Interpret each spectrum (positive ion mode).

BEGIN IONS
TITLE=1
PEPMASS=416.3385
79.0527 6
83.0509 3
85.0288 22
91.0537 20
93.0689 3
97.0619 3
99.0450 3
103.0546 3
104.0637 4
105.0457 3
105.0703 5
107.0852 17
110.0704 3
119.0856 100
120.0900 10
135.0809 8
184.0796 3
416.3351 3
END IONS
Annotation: The ion is C23H46NO5+. A better scan would help confirm this. Retention time: 172 s.
Assigned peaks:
  85.0288 = C4H5O2+
  91.0537 = C7H7+
  105.0703 = C8H9+
  107.0852 = C8H11+
  119.0856 = C9H11+
  135.0809 = C9H11O+
  416.3351 = precursor

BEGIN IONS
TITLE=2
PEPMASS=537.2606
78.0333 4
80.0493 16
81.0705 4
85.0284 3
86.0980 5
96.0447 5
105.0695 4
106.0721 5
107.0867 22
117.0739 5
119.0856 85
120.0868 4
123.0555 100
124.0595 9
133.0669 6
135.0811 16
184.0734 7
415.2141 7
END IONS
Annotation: Low-mass fragments fit 135.0811 C9H11O+, 119.0856 C9H11+, 107.0867 C8H11+, 80.0493 C5H6N+. Retention time: 173 s.

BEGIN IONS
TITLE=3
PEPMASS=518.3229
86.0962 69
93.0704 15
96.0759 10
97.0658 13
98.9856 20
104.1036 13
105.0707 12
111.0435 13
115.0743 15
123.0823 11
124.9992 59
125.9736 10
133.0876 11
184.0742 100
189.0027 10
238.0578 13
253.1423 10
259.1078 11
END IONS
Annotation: A weak lead: LPC 18:3, C26H48NO7P, [M+H]+. Retention time: 173 s.
Assigned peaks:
  86.0962 = C5H12N+
  93.0704 = C7H9+
  97.0658 = C6H9O+
  105.0707 = C8H9+
  111.0435 = C6H7O2+
  115.0743 = C6H11O2+
  253.1423 = C14H21O4+
  259.1078 = C12H20O4P+

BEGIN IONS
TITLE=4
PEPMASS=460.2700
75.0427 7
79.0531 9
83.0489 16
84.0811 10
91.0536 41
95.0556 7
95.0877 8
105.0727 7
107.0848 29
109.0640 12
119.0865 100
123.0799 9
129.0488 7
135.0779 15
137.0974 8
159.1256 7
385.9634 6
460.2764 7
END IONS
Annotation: Ion formula probably C26H38NO6+. Retention time: 174 s.
Assigned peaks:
  79.0531 = C6H7+
  83.0489 = C5H7O+
  84.0811 = C5H10N+
  91.0536 = C7H7+
  107.0848 = C8H11+
  109.0640 = C7H9O+
  119.0865 = C9H11+
  123.0799 = C8H11O+
Candidates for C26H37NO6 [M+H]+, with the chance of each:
  0.14 Militarinone A, CCC(C)CC(C)C=C(C)C=CC=CC(=O)c1c(O)c(C2(O)CCC(O)CC2)cn(O)c1=O
  0.86 none of these

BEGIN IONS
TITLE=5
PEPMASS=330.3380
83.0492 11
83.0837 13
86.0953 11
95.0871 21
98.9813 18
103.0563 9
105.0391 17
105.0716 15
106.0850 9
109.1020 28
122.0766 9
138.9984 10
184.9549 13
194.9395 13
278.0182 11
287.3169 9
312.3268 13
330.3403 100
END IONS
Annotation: Losses from the precursor: H2O to 312.3268. Low-mass fragments fit 109.1020 C8H13+, 86.0953 C5H12N+. Retention time: 175 s.

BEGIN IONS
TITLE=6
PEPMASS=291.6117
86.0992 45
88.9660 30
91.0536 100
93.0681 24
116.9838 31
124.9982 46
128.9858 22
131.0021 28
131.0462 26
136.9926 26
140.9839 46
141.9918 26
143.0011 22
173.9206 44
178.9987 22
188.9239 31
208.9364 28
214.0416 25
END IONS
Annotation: Low-mass fragments fit 91.0536 C7H7+. Often a marker: 91.0536 (benzyl or tropylium); isomers are possible. Retention time: 177 s.

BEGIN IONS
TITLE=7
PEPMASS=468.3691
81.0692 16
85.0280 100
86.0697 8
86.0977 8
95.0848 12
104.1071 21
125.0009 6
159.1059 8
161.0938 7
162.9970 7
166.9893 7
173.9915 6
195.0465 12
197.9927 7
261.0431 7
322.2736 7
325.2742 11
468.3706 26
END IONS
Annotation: A weak lead: CAR 20:2;O, C27H49NO5, [M+H]+. Retention time: 178 s.
Assigned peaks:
  81.0692 = C6H9+
  85.0280 = C4H5O2+
  95.0848 = C7H11+
  104.1071 = C5H14NO+
  322.2736 = C20H36NO2+
  325.2742 = C20H37O3+
  468.3706 = precursor

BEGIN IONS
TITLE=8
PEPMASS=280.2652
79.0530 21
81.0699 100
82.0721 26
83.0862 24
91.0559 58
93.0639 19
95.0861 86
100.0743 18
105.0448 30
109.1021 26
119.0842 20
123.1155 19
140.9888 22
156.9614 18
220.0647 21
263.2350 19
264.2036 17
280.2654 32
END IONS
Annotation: Ion formula probably C18H34NO+. A better scan would help confirm this. Retention time: 182 s.

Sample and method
Mass spectrometer: maXis
Run type: pooled QC
Title: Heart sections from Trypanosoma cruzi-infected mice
